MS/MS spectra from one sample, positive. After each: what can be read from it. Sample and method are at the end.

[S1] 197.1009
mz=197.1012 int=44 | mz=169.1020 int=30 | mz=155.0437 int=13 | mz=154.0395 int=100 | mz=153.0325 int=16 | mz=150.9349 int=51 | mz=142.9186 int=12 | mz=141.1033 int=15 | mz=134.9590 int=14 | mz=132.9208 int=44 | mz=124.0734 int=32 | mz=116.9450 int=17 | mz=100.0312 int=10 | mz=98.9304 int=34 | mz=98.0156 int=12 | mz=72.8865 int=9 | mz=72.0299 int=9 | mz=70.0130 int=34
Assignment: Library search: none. Formula: undetermined. tR 119 s.

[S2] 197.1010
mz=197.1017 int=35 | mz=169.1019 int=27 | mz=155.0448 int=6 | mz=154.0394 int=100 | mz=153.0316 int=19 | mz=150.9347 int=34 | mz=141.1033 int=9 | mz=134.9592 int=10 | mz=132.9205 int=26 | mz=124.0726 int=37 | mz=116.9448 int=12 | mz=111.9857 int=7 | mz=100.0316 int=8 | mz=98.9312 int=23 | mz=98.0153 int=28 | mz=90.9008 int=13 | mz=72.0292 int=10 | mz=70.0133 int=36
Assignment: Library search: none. Formula: undetermined. tR 124 s.

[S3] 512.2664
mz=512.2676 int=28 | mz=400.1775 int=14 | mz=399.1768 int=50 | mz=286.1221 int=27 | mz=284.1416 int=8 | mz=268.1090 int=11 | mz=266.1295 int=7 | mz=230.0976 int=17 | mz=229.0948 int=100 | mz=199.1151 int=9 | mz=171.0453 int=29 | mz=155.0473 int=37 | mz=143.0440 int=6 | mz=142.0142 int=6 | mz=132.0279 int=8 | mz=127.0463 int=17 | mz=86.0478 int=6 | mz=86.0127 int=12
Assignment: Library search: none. Formula: undetermined. tR 126 s.

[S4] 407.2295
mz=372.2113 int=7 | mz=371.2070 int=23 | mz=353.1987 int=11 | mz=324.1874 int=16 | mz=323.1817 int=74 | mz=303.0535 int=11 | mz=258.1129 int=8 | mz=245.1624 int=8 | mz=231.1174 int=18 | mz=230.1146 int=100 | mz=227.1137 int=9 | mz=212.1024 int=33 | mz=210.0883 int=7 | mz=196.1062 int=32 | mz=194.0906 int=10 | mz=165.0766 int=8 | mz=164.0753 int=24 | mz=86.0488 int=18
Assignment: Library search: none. Ranked ion formulas (unconfirmed): C20H31N4O5+, score 0.11. Mass differences fit 2 H2O to 371.2070, 3 H2O to 353.1987. tR 139 s.

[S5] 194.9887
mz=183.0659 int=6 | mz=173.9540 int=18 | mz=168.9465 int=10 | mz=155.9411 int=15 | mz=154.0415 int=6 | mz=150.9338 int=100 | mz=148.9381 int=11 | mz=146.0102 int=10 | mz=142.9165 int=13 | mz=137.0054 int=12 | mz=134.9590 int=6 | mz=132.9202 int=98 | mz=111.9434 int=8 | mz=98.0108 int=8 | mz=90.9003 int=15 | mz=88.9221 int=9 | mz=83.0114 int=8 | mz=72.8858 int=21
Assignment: Reads as inorganic or metal-containing ion. tR 146 s.

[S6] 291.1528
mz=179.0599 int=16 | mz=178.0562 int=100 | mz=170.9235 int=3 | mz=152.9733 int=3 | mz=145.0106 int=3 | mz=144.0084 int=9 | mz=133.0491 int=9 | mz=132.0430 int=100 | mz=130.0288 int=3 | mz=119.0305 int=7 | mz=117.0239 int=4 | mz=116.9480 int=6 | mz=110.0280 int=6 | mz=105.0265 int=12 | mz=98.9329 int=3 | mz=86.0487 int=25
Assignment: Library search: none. Ranked ion formulas (unconfirmed): C16H23N2OS+, score 0.20. tR 219 s.

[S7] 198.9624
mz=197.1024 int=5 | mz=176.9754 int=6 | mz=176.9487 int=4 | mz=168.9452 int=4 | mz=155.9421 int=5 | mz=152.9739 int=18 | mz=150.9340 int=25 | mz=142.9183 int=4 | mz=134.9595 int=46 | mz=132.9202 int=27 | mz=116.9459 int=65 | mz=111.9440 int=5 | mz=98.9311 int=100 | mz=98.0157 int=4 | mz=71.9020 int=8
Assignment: Reads as inorganic or metal-containing ion. tR 236 s.

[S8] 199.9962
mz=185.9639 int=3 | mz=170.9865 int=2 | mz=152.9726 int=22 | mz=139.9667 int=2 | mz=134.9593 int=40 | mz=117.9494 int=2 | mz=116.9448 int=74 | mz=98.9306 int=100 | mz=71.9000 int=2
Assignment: Reads as inorganic or metal-containing ion. tR 240 s.

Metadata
Source: Xenorhabdus hominickii
Instrument: impact HD
Run details: strain: DSM 17903; medium: DSMZ medium 830; extract: methanol; setting: growth temperature 28 C
Dataset: Untargeted LC-MS/MS bacterial exometabolome
